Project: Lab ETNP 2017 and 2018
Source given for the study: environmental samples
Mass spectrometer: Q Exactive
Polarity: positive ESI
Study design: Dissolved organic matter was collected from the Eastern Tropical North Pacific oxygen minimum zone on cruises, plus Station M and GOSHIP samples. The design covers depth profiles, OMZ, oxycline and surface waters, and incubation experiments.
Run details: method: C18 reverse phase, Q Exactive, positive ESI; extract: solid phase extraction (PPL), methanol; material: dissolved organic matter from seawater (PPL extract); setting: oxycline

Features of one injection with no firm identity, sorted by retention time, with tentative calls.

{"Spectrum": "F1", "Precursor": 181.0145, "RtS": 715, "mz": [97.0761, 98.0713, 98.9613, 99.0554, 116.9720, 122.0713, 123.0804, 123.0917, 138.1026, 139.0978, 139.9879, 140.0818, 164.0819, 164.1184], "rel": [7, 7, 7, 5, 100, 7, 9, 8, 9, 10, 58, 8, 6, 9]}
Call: Probably not a sample metabolite as such: nickel adduct ion, NiC6H9N3+.

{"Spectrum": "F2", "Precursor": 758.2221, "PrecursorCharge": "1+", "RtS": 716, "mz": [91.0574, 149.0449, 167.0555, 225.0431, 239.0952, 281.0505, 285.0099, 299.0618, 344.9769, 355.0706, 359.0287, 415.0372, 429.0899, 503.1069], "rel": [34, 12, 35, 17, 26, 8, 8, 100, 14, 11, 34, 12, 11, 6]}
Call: Reads as siloxane background ion.

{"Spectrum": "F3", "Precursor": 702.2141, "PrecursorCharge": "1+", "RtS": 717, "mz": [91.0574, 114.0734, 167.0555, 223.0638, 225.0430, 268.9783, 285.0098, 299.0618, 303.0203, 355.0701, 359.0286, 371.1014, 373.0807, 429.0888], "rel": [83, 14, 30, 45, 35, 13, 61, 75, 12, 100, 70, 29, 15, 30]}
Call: Reads as siloxane background ion.

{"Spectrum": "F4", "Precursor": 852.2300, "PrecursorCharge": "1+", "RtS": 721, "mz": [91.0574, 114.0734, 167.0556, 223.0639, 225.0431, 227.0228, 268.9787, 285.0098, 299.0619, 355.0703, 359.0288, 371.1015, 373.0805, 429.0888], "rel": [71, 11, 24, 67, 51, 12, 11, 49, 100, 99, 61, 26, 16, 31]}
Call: Reads as siloxane background ion.

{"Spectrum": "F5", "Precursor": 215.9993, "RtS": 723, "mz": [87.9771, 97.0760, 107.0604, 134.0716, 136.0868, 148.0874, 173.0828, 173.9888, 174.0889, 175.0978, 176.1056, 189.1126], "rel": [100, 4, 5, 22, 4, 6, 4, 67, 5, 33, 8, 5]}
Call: Neutral losses: C2H2O to 173.9888.

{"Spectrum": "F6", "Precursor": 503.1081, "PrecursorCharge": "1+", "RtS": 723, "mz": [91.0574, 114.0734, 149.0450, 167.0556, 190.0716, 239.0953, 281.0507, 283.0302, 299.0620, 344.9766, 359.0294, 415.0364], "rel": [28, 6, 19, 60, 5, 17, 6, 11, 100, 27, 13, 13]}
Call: Reads as siloxane background ion.

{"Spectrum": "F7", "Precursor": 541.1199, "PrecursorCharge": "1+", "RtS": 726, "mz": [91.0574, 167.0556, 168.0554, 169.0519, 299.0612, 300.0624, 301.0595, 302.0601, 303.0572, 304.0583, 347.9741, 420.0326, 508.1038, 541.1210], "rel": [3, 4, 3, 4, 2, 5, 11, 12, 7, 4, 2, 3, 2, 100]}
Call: Not annotated.

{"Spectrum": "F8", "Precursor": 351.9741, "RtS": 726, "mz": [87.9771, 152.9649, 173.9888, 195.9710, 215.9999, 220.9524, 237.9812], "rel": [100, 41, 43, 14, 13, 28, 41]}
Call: Reads as inorganic or metal-containing ion.

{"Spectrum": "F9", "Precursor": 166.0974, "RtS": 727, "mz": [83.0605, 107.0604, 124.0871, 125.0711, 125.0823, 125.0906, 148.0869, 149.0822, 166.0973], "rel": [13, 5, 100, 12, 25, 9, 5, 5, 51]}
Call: Likely formula C8H11N3O ([M+H]+, ion C8H12N3O+).
Fragment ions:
  m/z 166.0973 C8H12N3O+ precursor
  m/z 148.0869 C8H10N3+ loss of H2O
  m/z 125.0711 C6H9N2O+ loss of C2H3N
  m/z 124.0871 C6H10N3+ loss of C2H2O
  m/z 107.0604 C6H7N2+ loss of C2H5NO
  m/z 83.0605 C4H7N2+ loss of C4H5NO
Ranked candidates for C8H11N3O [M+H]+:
  N-(2,5-dimethylpyrimidin-4-yl)acetamide, CC(=O)Nc1nc(C)ncc1C (in silico) 0.09
  CC(=O)Nc1cnc(C)nc1C (in silico) 0.04
  CC(=O)Nc1nc(C)cnc1C (in silico) 0.04
  not listed 0.83

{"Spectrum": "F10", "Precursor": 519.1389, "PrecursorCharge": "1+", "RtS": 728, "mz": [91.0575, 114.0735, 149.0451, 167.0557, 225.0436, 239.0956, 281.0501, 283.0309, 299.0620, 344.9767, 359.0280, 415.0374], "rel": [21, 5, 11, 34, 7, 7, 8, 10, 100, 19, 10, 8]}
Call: Reads as siloxane background ion.

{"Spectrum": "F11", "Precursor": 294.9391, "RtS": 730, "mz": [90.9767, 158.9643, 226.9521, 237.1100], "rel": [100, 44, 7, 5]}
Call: Reads as inorganic or metal-containing ion.

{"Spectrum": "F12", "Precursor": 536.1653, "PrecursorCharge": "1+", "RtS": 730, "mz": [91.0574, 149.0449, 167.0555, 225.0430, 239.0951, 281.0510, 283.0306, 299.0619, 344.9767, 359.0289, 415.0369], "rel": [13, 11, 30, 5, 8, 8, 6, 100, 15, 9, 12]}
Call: Reads as siloxane background ion.

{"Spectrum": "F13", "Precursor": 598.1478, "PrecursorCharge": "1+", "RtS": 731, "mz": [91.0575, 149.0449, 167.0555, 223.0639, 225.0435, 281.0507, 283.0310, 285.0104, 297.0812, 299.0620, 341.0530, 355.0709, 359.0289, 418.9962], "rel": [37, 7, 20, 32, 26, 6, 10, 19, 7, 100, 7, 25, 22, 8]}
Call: Reads as siloxane background ion.

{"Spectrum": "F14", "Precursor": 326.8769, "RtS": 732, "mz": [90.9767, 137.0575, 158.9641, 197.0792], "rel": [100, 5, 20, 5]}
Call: Probably not a sample metabolite as such: salt cluster ion, C2H6O6Cl2Na4K+.

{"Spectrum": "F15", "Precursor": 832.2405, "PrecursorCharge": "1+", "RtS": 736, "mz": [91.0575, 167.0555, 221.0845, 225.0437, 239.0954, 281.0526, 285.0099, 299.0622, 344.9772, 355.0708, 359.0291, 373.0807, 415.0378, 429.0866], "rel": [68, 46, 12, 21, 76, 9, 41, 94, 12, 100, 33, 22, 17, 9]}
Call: Reads as siloxane background ion.

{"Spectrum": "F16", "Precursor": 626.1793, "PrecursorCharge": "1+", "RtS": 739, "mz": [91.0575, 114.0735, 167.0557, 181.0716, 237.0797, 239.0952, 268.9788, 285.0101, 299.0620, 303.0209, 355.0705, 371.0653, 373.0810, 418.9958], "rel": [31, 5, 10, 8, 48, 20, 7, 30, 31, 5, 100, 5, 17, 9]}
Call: Reads as siloxane background ion.

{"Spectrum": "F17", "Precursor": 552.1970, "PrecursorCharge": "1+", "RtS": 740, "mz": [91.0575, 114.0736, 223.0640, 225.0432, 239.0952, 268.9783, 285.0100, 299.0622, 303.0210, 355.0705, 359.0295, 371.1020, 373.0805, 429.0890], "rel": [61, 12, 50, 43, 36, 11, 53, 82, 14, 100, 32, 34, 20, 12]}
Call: Reads as siloxane background ion.

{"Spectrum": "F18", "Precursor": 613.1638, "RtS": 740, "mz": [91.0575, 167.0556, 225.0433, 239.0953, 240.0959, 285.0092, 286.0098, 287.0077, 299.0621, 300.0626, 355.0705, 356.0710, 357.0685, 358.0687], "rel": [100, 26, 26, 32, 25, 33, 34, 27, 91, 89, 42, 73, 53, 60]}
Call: No confident match or formula.

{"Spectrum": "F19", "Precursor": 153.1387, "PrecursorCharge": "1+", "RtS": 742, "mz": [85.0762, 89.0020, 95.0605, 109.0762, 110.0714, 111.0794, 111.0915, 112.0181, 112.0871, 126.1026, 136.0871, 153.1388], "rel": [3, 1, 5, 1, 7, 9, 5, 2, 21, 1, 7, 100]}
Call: Ion formula probably C9H17N2+. This spectrum alone may not be enough to confirm it.

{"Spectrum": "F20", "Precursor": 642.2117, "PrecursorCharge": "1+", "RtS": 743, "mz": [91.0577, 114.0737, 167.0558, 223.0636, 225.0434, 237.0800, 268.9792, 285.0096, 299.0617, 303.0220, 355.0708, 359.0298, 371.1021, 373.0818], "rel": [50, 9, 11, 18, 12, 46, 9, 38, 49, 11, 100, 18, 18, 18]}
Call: Reads as siloxane background ion.

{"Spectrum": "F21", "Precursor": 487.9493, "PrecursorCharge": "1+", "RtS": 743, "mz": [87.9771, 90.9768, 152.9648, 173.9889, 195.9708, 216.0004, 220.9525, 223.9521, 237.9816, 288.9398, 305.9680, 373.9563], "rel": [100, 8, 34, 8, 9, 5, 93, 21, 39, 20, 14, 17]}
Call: Reads as inorganic or metal-containing ion.

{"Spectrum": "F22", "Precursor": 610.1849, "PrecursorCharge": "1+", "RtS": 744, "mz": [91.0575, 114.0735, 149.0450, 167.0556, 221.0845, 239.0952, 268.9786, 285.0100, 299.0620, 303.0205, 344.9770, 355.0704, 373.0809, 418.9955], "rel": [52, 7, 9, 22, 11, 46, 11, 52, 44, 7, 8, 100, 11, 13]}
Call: Reads as siloxane background ion.

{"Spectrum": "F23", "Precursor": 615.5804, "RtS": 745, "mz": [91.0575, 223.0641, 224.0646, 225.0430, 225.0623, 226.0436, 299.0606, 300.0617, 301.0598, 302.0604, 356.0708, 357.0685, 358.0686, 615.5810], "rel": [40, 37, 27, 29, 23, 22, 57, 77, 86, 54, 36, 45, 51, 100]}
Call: Ion formula C38H76N2NaO2+; adduct and structure open. Another ion of the same compound would help confirm this.

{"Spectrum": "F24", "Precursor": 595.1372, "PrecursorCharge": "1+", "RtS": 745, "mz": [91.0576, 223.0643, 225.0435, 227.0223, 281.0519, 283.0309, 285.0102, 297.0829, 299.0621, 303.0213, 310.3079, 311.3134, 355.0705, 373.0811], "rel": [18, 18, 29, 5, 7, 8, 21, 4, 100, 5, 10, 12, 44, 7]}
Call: Reads as siloxane background ion.

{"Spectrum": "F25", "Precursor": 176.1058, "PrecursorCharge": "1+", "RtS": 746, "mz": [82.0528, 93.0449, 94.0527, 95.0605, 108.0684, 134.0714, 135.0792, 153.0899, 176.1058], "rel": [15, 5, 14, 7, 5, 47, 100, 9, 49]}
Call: Unassigned.

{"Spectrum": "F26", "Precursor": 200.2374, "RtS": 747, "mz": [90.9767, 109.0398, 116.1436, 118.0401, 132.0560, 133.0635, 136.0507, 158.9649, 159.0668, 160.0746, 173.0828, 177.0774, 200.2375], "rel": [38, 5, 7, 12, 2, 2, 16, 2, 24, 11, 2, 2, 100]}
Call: No annotation.

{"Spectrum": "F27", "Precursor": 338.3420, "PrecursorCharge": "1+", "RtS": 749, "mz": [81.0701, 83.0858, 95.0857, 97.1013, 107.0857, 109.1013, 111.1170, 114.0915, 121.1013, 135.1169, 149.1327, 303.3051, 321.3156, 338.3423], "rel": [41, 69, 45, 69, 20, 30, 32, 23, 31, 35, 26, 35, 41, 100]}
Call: Likely formula C22H43NO ([M+H]+, ion C22H44NO+). Likely class: Fatty Acyls.
Fragment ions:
  m/z 338.3423 C22H44NO+ precursor
  m/z 321.3156 C22H41O+ loss of NH3
  m/z 303.3051 C22H39+ loss of H2O + NH3
  m/z 149.1327 C11H17+
  m/z 135.1169 C10H15+
  m/z 121.1013 C9H13+
  m/z 114.0915 C6H12NO+
  m/z 111.1170 C8H15+
  m/z 109.1013 C8H13+
  m/z 107.0857 C8H11+
  m/z 97.1013 C7H13+
  m/z 95.0857 C7H11+
  m/z 83.0858 C6H11+
  m/z 81.0701 C6H9+

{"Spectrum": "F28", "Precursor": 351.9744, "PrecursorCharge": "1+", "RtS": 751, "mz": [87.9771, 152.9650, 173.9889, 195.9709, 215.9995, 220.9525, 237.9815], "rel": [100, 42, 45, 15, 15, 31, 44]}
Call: Reads as inorganic or metal-containing ion.

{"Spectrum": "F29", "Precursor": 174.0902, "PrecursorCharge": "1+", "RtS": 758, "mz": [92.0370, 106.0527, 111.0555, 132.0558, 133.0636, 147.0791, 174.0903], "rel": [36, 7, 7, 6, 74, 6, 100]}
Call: No confident match or formula.
